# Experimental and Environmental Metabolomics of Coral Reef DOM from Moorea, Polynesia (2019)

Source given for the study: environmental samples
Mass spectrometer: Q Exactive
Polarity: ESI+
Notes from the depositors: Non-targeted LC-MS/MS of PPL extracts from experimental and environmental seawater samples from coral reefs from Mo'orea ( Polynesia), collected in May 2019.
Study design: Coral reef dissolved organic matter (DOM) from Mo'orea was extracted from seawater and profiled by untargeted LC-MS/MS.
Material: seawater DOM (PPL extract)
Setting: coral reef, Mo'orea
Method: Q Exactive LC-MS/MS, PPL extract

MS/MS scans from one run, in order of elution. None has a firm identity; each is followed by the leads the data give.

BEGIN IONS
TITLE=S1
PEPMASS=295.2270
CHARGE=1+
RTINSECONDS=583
81.0700 44 C6H9+
85.0285 80 C4H5O2+
93.0700 40 C7H9+
95.0855 39 C7H11+
105.0699 36 C8H9+ loss of C10H22O3
107.0856 75 C8H11+ loss of C10H20O3
109.0648 43 C7H9O+ loss of C11H22O2
121.1012 40
125.0961 44 C8H13O+ loss of C10H18O2
131.0856 68 C10H11+ loss of C8H20O3
133.1012 36
149.0961 42
167.1068 43 C10H15O2+ loss of C8H16O
175.1119 36
193.1224 34 C12H17O2+ loss of C6H14O
221.1172 100
277.2157 48 C18H29O2+ loss of H2O
295.2260 59 precursor
END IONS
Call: Composition C18H31O3+; not identified further. A better scan would help confirm this. (p = 0.98)

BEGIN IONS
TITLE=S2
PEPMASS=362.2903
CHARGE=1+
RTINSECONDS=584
81.0701 19 C6H9+
85.1013 42 C6H13+
93.0699 18 C7H9+
95.0856 30 C7H11+
107.0855 17 C8H11+
113.0961 49 C7H13O+
121.1012 30
125.0962 18 C8H13O+
139.1118 31 C9H15O+
149.0962 19
165.1275 20 C11H17O+ loss of C8H23NO4
183.1380 16 C11H19O2+ loss of C8H21NO3
185.1174 26 C10H17O3+ loss of C9H23NO2
217.1432 18 C11H21O4+ loss of C8H19NO
277.2164 100 C18H29O2+ loss of CH11NO3
295.2269 97 C18H31O3+ loss of CH9NO2
309.2425 85 C19H33O3+ loss of 2 H2O + NH3
362.2851 22
END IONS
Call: Tentatively the lipid FA 18:1;O3 methyl ester (C19H36O5, [M+NH4]+). (p = 0.56)

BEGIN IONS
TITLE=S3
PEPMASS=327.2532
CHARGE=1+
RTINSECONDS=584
81.0701 27 C6H9+
85.1013 55 C6H13+
93.0700 31 C7H9+
95.0856 41 C7H11+
98.9842 100
103.0754 42 C5H11O2+
107.0856 28 C8H11+
109.1012 20 C8H13+
113.0961 54 C7H13O+
121.1012 41
133.1013 16
139.1119 23 C9H15O+ loss of C10H20O3
149.0962 24
155.1067 17 C9H15O2+ loss of C10H20O2
183.1381 16 C11H19O2+ loss of C8H16O2
277.2163 46 C18H29O2+ loss of CH6O2
295.2266 23 C18H31O3+ loss of CH4O
309.2435 23 C19H33O3+ loss of H2O
END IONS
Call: C19H35O4+; most likely C19H34O4 as [M+H]+. No structure assigned. (p = 0.87)

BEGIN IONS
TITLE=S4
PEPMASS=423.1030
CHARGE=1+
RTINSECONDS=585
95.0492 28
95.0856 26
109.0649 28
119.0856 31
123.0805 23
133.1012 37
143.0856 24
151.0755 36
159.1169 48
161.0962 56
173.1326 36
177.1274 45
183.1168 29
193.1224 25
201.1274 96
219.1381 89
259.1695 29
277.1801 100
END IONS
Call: Small ions: 173.1326 C13H17+, 159.1169 C12H15+, 151.0755 C9H11O2+, 143.0856 C11H11+, 119.0856 C9H11+, 109.0649 C7H9O+, 95.0856 C7H11+, 95.0492 C6H7O+. No formula scored well. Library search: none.

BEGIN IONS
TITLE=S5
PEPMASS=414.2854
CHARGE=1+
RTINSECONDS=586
95.0492 86 C6H7O+
95.0856 6 C7H11+
97.0649 31 C6H9O+
107.0856 7 C8H11+
109.0649 10 C7H9O+
121.1012 6
125.0962 6 C8H13O+
135.0805 6
137.0962 6 C9H13O+
139.0754 56 C8H11O2+
149.0962 10
151.0755 8 C9H11O2+
167.1068 100 C10H15O2+
173.1172 6 C9H17O3+
179.1066 6 C11H15O2+
207.1380 10 C13H19O2+
225.1483 9 C13H21O3+ loss of C9H19NO3
414.2864 7 precursor
END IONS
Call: C22H40NO6+; most likely C22H36O6 as [M+NH4]+. No structure assigned. (p = 0.90)

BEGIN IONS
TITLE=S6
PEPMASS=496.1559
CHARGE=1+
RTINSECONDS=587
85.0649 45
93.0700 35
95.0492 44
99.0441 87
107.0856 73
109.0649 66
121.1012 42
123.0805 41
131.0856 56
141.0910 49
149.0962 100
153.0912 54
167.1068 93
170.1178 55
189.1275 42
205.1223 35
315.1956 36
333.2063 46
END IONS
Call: Small ions: 170.1178 C9H16NO2+, 167.1068 C10H15O2+, 153.0912 C9H13O2+, 141.0910 C8H13O2+, 131.0856 C10H11+, 109.0649 C7H9O+, 107.0856 C8H11+, 99.0441 C5H7O2+, 95.0492 C6H7O+, 93.0700 C7H9+, 85.0649 C5H9O+. Tentative formulas, best first: C17H32NNaO12P+ (score 0.10, explains 100%). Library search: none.

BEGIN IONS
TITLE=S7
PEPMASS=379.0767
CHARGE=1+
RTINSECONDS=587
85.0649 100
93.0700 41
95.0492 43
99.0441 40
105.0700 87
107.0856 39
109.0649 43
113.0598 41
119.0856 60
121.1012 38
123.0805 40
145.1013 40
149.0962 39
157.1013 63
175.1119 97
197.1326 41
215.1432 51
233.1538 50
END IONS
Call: Small ions: 157.1013 C12H13+, 145.1013 C11H13+, 119.0856 C9H11+, 113.0598 C6H9O2+, 109.0649 C7H9O+, 107.0856 C8H11+, 105.0700 C8H9+, 99.0441 C5H7O2+, 95.0492 C6H7O+, 93.0700 C7H9+, 85.0649 C5H9O+. No formula scored well. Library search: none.

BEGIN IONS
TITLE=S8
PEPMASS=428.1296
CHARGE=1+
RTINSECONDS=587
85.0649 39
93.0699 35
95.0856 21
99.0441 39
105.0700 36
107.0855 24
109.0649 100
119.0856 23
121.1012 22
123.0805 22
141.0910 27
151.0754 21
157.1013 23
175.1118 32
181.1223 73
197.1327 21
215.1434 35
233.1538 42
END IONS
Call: Small ions: 157.1013 C12H13+, 151.0754 C9H11O2+, 141.0910 C8H13O2+, 119.0856 C9H11+, 109.0649 C7H9O+, 107.0855 C8H11+, 105.0700 C8H9+, 99.0441 C5H7O2+, 95.0856 C7H11+, 93.0699 C7H9+, 85.0649 C5H9O+. Tentative formulas, best first: C17H22N3O10+ (score 0.39, explains 100%). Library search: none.

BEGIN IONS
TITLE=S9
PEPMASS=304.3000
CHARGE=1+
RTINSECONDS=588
91.0542 51 C7H7+
212.2372 29 C14H30N+ loss of C7H8
304.2999 100 precursor
END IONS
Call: [M]+ of C21H38N: Benzododecinium, CCCCCCCCCCCC[N+](C)(C)Cc1ccccc1, or an isomer much like it. Likely class: Benzene and substituted derivatives. (p = 0.97).
Ranked candidates for C21H38N [M]+: 97% Benzododecinium, CCCCCCCCCCCC[N+](C)(C)Cc1ccccc1 | 3% not listed

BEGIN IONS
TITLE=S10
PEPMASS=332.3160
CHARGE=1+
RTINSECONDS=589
81.0701 5 C6H9+
88.0758 8 C4H10NO+
93.0700 13 C7H9+
95.0856 12 C7H11+
107.0856 8 C8H11+
109.1013 6 C8H13+
111.0806 6 C7H11O+
121.1013 17
122.0813 11 C4H12NO3+
125.0962 5 C8H13O+
135.1169 17 C10H15+ loss of C9H27NO3
139.1118 14 C9H15O+ loss of C10H27NO2
143.1068 9 C8H15O2+ loss of C11H27NO
157.1225 27 C9H17O2+ loss of C10H25NO
191.1796 5
239.1643 7
284.2950 32 C18H38NO+ loss of CH4O2
332.3171 100 precursor
END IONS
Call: Ion formula probably C19H42NO3+. A better scan would help confirm this. (p = 0.69)

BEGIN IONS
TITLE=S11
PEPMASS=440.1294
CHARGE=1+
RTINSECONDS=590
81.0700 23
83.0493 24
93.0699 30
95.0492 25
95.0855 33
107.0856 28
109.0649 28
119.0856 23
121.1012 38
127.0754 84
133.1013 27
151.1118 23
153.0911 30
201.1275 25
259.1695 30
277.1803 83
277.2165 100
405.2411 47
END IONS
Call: Small ions: 153.0911 C9H13O2+, 151.1118 C10H15O+, 127.0754 C7H11O2+, 119.0856 C9H11+, 109.0649 C7H9O+, 107.0856 C8H11+, 95.0855 C7H11+, 95.0492 C6H7O+, 93.0699 C7H9+, 83.0493 C5H7O+, 81.0700 C6H9+. No formula scored well. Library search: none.

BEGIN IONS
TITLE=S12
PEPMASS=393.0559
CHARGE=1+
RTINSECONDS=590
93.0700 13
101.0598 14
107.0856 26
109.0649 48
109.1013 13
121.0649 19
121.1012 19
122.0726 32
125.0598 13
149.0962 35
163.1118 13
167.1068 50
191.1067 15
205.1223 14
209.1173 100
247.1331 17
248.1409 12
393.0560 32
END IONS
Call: Small ions: 167.1068 C10H15O2+, 163.1118 C11H15O+, 125.0598 C7H9O2+, 121.0649 C8H9O+, 109.1013 C8H13+, 109.0649 C7H9O+, 107.0856 C8H11+, 101.0598 C5H9O2+, 93.0700 C7H9+. Tentative formulas, best first: C16H18BrN4O3+ (score 0.13, explains 92%); C19H18ClO5S+ (score 0.10, explains 92%). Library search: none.

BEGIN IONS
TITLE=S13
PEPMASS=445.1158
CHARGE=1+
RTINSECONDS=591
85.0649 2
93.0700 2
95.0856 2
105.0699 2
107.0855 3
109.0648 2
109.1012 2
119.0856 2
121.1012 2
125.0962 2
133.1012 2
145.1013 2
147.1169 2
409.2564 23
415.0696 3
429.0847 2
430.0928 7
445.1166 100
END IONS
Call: Small ions: 147.1169 C11H15+, 145.1013 C11H13+, 125.0962 C8H13O+, 119.0856 C9H11+, 109.1012 C8H13+, 109.0648 C7H9O+, 107.0855 C8H11+, 105.0699 C8H9+, 95.0856 C7H11+, 93.0700 C7H9+, 85.0649 C5H9O+. No formula scored well. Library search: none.

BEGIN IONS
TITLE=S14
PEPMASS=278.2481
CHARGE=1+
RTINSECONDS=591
81.0701 100 C6H9+ loss of C12H23NO
93.0700 36 C7H9+ loss of C11H23NO
95.0856 99 C7H11+ loss of C11H21NO
107.0856 32 C8H11+ loss of C10H21NO
109.1012 62 C8H13+ loss of C10H19NO
121.1012 42
123.1169 32 C9H15+ loss of C9H17NO
135.1168 33 C10H15+ loss of C8H17NO
137.1325 21 C10H17+ loss of C8H15NO
145.1012 20 C11H13+ loss of C7H19NO
149.1326 26 C11H17+ loss of C7H15NO
159.1169 20
161.1326 20 C12H17+ loss of C6H15NO
163.1483 27 C12H19+ loss of C6H13NO
173.1326 23
243.2110 45 C18H27+ loss of H2O + NH3
261.2213 77 C18H29O+ loss of NH3
278.2483 30 precursor
END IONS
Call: Probably FA 18:3 amide, C18H31NO, as [M+H]+. (p = 0.75)

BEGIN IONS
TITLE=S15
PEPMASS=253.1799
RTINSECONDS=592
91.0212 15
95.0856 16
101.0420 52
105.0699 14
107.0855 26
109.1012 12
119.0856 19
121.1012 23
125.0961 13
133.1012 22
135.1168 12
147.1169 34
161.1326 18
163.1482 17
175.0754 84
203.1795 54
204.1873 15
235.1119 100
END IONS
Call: C15H25O3+; most likely C15H24O3 as [M+H]+. No structure assigned.
